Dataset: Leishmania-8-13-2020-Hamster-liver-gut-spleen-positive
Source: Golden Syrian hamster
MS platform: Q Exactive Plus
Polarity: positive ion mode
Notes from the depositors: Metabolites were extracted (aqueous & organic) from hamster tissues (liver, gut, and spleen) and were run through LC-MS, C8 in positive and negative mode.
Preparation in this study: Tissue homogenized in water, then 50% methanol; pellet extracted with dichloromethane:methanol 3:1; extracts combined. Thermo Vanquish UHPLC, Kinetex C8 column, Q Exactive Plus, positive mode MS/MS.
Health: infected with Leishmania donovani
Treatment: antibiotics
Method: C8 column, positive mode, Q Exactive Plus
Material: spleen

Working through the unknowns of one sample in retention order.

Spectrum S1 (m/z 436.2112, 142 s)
67.055 28 C5H7+
69.071 59 C5H9+
71.086 16 C5H11+
76.022 48 C2H6NS+
78.018 67 CH4NO3+
84.045 56 C4H6NO+
86.097 18 C5H12N+
87.027 16 C4H7S+
99.081 21 C6H11O+
104.107 28 C5H14NO+
109.101 20 C8H13+
116.017 36 C4H6NOS+
127.112 42 C8H15O+
129.066 15 C5H9N2O2+
130.050 43 C5H8NO3+
144.011 18 C5H6NO2S+
159.084 56 C8H15OS+
160.087 24
161.079 86
161.100 13 C8H17OS+
162.022 61 C5H8NO3S+
164.017 27 C8H6NOS+
179.049 19
181.044 30 C8H9N2OS+
184.073 29 C9H12O4+•
187.115 19 C10H19OS+
202.126 12 C10H20NOS+
204.122 17
272.131 19 C13H22NO3S+
287.142 15 C13H23N2O3S+
288.146 21 C13H22NO6+
289.138 100 C16H21N2OS+
290.143 48
307.173 32 C16H25N3OS+•
361.164 31
436.205 30
-> Likely formula C18H33N3O7S ([M+H]+, ion C18H34N3O7S+). Likely class: Carboxylic acids and derivatives. A better scan would help confirm this. Confidence 0.86.
Chance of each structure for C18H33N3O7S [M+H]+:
NC(CCC(=O)NC(CSCCCCCCCCO)C(=O)NCC(=O)O)C(=O)O (in silico), p=7%
CCCCCC(CCO)SCC(NC(=O)CCC(N)C(=O)O)C(=O)NCC(=O)O (in silico), p=5%
not listed, p=88%

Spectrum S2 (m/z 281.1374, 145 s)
55.019 17 C3H3O+
67.055 12 C5H7+
79.055 54 C6H7+
81.034 14 C5H5O+
85.028 10 C4H5O2+
91.055 27 C7H7+
93.070 32 C7H9+
95.049 23 C6H7O+
103.055 13 C8H7+
105.034 12 C7H5O+
105.070 21 C8H9+
107.049 40 C7H7O+
117.070 32 C9H9+
119.086 12 C9H11+
121.065 100 C8H9O+
123.044 16 C7H7O2+
129.070 10 C10H9+
131.086 23 C10H11+
143.086 12 C11H11+
145.065 38 C10H9O+
147.080 10 C10H11O+
149.060 41 C9H9O2+
157.102 10 C12H13+
159.080 60 C11H11O+
161.096 15 C11H13O+
163.075 14 C10H11O2+
171.081 13 C12H11O+
185.096 11 C13H13O+ loss of C2H8O4
187.075 40 C12H11O2+ loss of C3H10O3
189.092 16 C12H13O2+ loss of C3H8O3
203.106 14
213.091 22 C14H13O2+ loss of CH8O3
219.102 15 C13H15O3+ loss of C2H6O2
231.101 47 C14H15O3+ loss of CH6O2
263.127 55 C15H19O4+ loss of H2O
281.138 67 C15H21O5+ (precursor)
-> Ion formula probably C15H21O5+. A better scan would help confirm this. Confidence 0.84.

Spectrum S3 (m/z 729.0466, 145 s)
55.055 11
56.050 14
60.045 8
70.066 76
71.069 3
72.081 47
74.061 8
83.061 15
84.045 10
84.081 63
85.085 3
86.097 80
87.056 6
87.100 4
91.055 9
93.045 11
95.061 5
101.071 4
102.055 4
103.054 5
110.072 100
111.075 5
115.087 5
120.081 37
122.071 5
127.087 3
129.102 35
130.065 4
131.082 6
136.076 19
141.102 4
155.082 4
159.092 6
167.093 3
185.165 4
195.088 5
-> Small ions: 159.092 C10H11N2+, 131.082 C5H11N2O2+, 120.081 C8H10N+, 115.087 C5H11N2O+, 110.072 C5H8N3+, 93.045 C5H5N2+, 91.055 C7H7+, 87.056 C3H7N2O+, 86.097 C5H12N+, 84.081 C5H10N+, 84.045 C4H6NO+, 83.061 C4H7N2+, 74.061 C3H8NO+, 72.081 C4H10N+, 70.066 C4H8N+, 60.045 C2H6NO+, 56.050 C3H6N+, 55.055 C4H7+. Possible markers: 120.081 (phenylalanine immonium), 110.072 (histidine immonium), 86.097 (leucine or isoleucine immonium). Formula: undetermined. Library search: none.

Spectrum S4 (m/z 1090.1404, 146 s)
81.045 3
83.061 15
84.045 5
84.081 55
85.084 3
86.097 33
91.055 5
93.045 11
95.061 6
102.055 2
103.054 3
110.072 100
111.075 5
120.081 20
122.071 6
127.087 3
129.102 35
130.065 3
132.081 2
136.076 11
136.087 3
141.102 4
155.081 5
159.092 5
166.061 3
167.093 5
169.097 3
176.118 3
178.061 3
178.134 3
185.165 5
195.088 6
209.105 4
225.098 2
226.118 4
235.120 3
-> Small ions: 159.092 C10H11N2+, 122.071 C6H8N3+, 120.081 C8H10N+, 110.072 C5H8N3+, 95.061 C5H7N2+, 93.045 C5H5N2+, 86.097 C5H12N+, 84.081 C5H10N+, 83.061 C4H7N2+. Possible markers: 120.081 (phenylalanine immonium), 110.072 (histidine immonium), 86.097 (leucine or isoleucine immonium). Formula: undetermined. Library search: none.

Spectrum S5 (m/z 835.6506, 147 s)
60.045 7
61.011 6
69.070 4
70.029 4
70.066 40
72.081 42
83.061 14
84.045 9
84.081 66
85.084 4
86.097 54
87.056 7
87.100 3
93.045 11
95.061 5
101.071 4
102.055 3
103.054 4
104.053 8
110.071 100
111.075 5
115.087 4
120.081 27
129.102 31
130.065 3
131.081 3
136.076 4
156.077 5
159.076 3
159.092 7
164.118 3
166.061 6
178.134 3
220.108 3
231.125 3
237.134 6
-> Small ions: 159.092 C10H11N2+, 156.077 C6H10N3O2+, 120.081 C8H10N+, 110.071 C5H8N3+, 95.061 C5H7N2+, 93.045 C5H5N2+, 87.056 C3H7N2O+, 86.097 C5H12N+, 84.081 C5H10N+, 84.045 C4H6NO+, 83.061 C4H7N2+, 72.081 C4H10N+, 70.066 C4H8N+, 60.045 C2H6NO+. Possible markers: 120.081 (phenylalanine immonium), 110.071 (histidine immonium), 86.097 (leucine or isoleucine immonium). Formula: undetermined. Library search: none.

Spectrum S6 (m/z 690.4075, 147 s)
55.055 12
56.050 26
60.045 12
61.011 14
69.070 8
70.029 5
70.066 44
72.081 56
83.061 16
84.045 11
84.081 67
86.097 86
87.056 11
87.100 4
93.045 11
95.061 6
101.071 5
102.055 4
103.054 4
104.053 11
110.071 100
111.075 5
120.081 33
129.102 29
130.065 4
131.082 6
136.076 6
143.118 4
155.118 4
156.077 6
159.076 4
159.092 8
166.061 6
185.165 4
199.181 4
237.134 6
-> Small ions: 159.092 C10H11N2+, 156.077 C6H10N3O2+, 131.082 C5H11N2O2+, 120.081 C8H10N+, 110.071 C5H8N3+, 101.071 C4H9N2O+, 95.061 C5H7N2+, 93.045 C5H5N2+, 87.056 C3H7N2O+, 86.097 C5H12N+, 84.081 C5H10N+, 84.045 C4H6NO+, 83.061 C4H7N2+, 72.081 C4H10N+, 70.066 C4H8N+, 69.070 C5H9+, 60.045 C2H6NO+, 56.050 C3H6N+, 55.055 C4H7+. Possible markers: 120.081 (phenylalanine immonium), 110.071 (histidine immonium), 86.097 (leucine or isoleucine immonium). Formula: undetermined. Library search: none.

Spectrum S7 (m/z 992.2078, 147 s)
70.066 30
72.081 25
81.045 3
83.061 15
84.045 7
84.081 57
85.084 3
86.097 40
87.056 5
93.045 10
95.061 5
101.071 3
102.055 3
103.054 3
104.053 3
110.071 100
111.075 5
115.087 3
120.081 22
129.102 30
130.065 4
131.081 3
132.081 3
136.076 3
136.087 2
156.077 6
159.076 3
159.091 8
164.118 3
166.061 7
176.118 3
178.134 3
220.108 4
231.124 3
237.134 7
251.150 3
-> Small ions: 159.091 C10H11N2+, 156.077 C6H10N3O2+, 120.081 C8H10N+, 110.071 C5H8N3+, 95.061 C5H7N2+, 93.045 C5H5N2+, 86.097 C5H12N+, 84.081 C5H10N+, 84.045 C4H6NO+, 83.061 C4H7N2+, 72.081 C4H10N+, 70.066 C4H8N+. Possible markers: 120.081 (phenylalanine immonium), 110.071 (histidine immonium), 86.097 (leucine or isoleucine immonium). Formula: undetermined. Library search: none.

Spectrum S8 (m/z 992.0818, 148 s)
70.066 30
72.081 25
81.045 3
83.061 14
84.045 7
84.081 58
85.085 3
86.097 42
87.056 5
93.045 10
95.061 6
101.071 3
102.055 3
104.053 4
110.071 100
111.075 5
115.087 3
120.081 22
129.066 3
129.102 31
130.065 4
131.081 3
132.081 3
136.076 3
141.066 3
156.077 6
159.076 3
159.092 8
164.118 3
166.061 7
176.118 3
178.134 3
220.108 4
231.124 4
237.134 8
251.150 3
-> Small ions: 159.092 C10H11N2+, 156.077 C6H10N3O2+, 120.081 C8H10N+, 110.071 C5H8N3+, 95.061 C5H7N2+, 93.045 C5H5N2+, 87.056 C3H7N2O+, 86.097 C5H12N+, 84.081 C5H10N+, 84.045 C4H6NO+, 83.061 C4H7N2+, 72.081 C4H10N+, 70.066 C4H8N+. Possible markers: 120.081 (phenylalanine immonium), 110.071 (histidine immonium), 86.097 (leucine or isoleucine immonium). Formula: undetermined. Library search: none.

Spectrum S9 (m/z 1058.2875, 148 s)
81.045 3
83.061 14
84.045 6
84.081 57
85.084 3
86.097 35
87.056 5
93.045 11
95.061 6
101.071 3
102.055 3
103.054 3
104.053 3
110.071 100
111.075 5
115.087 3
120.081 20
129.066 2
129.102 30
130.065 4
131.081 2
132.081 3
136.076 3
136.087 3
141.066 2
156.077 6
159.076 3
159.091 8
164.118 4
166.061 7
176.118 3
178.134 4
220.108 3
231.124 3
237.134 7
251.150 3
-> Small ions: 159.091 C10H11N2+, 156.077 C6H10N3O2+, 120.081 C8H10N+, 110.071 C5H8N3+, 95.061 C5H7N2+, 93.045 C5H5N2+, 86.097 C5H12N+, 84.081 C5H10N+, 84.045 C4H6NO+, 83.061 C4H7N2+. Possible markers: 120.081 (phenylalanine immonium), 110.071 (histidine immonium), 86.097 (leucine or isoleucine immonium). Formula: undetermined. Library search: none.

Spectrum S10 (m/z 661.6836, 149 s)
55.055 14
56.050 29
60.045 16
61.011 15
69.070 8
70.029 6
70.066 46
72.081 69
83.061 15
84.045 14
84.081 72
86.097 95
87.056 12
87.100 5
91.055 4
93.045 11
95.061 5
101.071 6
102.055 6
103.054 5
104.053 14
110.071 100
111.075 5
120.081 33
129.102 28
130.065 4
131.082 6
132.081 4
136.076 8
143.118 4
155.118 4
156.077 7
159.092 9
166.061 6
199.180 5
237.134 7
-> Small ions: 159.092 C10H11N2+, 156.077 C6H10N3O2+, 131.082 C5H11N2O2+, 120.081 C8H10N+, 110.071 C5H8N3+, 103.054 C8H7+, 102.055 C4H8NO2+, 101.071 C4H9N2O+, 95.061 C5H7N2+, 93.045 C5H5N2+, 87.056 C3H7N2O+, 86.097 C5H12N+, 84.081 C5H10N+, 84.045 C4H6NO+, 83.061 C4H7N2+, 72.081 C4H10N+, 70.066 C4H8N+, 70.029 C3H4NO+, 69.070 C5H9+, 60.045 C2H6NO+, 56.050 C3H6N+, 55.055 C4H7+. Possible markers: 120.081 (phenylalanine immonium), 110.071 (histidine immonium), 86.097 (leucine or isoleucine immonium). Formula: undetermined. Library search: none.

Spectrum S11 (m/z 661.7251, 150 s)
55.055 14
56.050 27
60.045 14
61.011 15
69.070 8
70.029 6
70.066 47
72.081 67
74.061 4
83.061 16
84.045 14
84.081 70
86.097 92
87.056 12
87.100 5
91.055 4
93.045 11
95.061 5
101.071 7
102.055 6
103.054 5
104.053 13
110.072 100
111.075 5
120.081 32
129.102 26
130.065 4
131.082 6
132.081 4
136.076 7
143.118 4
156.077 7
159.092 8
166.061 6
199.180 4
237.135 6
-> Small ions: 159.092 C10H11N2+, 156.077 C6H10N3O2+, 131.082 C5H11N2O2+, 120.081 C8H10N+, 110.072 C5H8N3+, 102.055 C4H8NO2+, 101.071 C4H9N2O+, 95.061 C5H7N2+, 93.045 C5H5N2+, 87.056 C3H7N2O+, 86.097 C5H12N+, 84.081 C5H10N+, 84.045 C4H6NO+, 83.061 C4H7N2+, 72.081 C4H10N+, 70.066 C4H8N+, 70.029 C3H4NO+, 69.070 C5H9+, 60.045 C2H6NO+, 56.050 C3H6N+, 55.055 C4H7+. Possible markers: 120.081 (phenylalanine immonium), 110.072 (histidine immonium), 86.097 (leucine or isoleucine immonium). Formula: undetermined. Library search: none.

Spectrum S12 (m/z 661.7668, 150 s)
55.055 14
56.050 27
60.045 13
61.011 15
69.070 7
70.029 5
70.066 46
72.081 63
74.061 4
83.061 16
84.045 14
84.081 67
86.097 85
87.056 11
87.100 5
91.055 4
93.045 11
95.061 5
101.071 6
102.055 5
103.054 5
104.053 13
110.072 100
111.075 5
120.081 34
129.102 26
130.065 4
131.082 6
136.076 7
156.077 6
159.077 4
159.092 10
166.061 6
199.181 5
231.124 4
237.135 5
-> Small ions: 159.092 C10H11N2+, 156.077 C6H10N3O2+, 131.082 C5H11N2O2+, 120.081 C8H10N+, 110.072 C5H8N3+, 103.054 C8H7+, 102.055 C4H8NO2+, 101.071 C4H9N2O+, 95.061 C5H7N2+, 93.045 C5H5N2+, 87.056 C3H7N2O+, 86.097 C5H12N+, 84.081 C5H10N+, 84.045 C4H6NO+, 83.061 C4H7N2+, 72.081 C4H10N+, 70.066 C4H8N+, 70.029 C3H4NO+, 69.070 C5H9+, 60.045 C2H6NO+, 56.050 C3H6N+, 55.055 C4H7+. Possible markers: 120.081 (phenylalanine immonium), 110.072 (histidine immonium), 86.097 (leucine or isoleucine immonium). Formula: undetermined. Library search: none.

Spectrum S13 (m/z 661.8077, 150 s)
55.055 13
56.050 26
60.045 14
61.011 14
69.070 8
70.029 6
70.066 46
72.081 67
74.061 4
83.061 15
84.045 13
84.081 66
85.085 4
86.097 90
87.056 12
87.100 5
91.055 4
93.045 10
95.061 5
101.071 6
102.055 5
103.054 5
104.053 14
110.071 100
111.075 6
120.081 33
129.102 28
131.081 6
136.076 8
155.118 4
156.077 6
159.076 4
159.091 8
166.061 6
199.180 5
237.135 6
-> Small ions: 159.091 C10H11N2+, 156.077 C6H10N3O2+, 131.081 C5H11N2O2+, 120.081 C8H10N+, 110.071 C5H8N3+, 102.055 C4H8NO2+, 101.071 C4H9N2O+, 93.045 C5H5N2+, 87.056 C3H7N2O+, 86.097 C5H12N+, 84.081 C5H10N+, 84.045 C4H6NO+, 83.061 C4H7N2+, 72.081 C4H10N+, 70.066 C4H8N+, 70.029 C3H4NO+, 69.070 C5H9+, 60.045 C2H6NO+, 56.050 C3H6N+, 55.055 C4H7+. Possible markers: 120.081 (phenylalanine immonium), 110.071 (histidine immonium), 86.097 (leucine or isoleucine immonium). Formula: undetermined. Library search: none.

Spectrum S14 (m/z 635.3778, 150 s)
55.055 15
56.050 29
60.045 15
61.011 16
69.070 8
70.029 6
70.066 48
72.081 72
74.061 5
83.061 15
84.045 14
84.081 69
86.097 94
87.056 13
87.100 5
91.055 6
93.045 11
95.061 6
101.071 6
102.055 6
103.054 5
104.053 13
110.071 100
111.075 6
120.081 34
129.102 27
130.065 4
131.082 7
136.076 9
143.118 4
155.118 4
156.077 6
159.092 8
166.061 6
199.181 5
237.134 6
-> Small ions: 159.092 C10H11N2+, 156.077 C6H10N3O2+, 131.082 C5H11N2O2+, 120.081 C8H10N+, 110.071 C5H8N3+, 103.054 C8H7+, 102.055 C4H8NO2+, 101.071 C4H9N2O+, 95.061 C5H7N2+, 93.045 C5H5N2+, 91.055 C7H7+, 87.056 C3H7N2O+, 86.097 C5H12N+, 84.081 C5H10N+, 84.045 C4H6NO+, 83.061 C4H7N2+, 72.081 C4H10N+, 70.066 C4H8N+, 70.029 C3H4NO+, 69.070 C5H9+, 60.045 C2H6NO+, 56.050 C3H6N+, 55.055 C4H7+. Possible markers: 120.081 (phenylalanine immonium), 110.071 (histidine immonium), 86.097 (leucine or isoleucine immonium). Formula: undetermined. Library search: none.

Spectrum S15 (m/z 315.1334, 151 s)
105.034 3
106.065 3
134.060 3
149.060 5 C9H9O2+
167.073 3
182.097 4
183.091 3
184.099 3
197.070 2
199.087 3
199.124 9 C13H15N2+
210.091 9 C14H12NO+
211.087 11 C13H11N2O+
212.094 15 C13H12N2O+•
225.102 4 C14H13N2O+ loss of C3H6O3
226.110 3
227.118 55 C14H15N2O+ loss of C3H4O3
238.086 2
239.082 7 C14H11N2O2+ loss of C3H8O2
240.089 76 C14H12N2O2+•
241.133 4
253.133 3
254.105 5
255.112 83 C15H15N2O2+ loss of C2H4O2
269.128 18
287.139 22 C16H19N2O3+ loss of CO
297.123 100 C17H17N2O3+ loss of H2O
315.133 23 C17H19N2O4+ (precursor)
-> Tentatively C=CC1=C(C)C(=O)NC1=Cc1[nH]c(C=O)c(CCC(=O)O)c1C or a related isomer (C17H18N2O4, [M+H]+). Confidence 0.51.
Chance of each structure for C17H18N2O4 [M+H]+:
C=CC1=C(C)C(=O)NC1=Cc1[nH]c(C=O)c(CCC(=O)O)c1C, p=41%
C=CC1=C(C)C(=Cc2[nH]c(C=O)c(CCC(=O)O)c2C)NC1=O, p=23%
not listed, p=36%
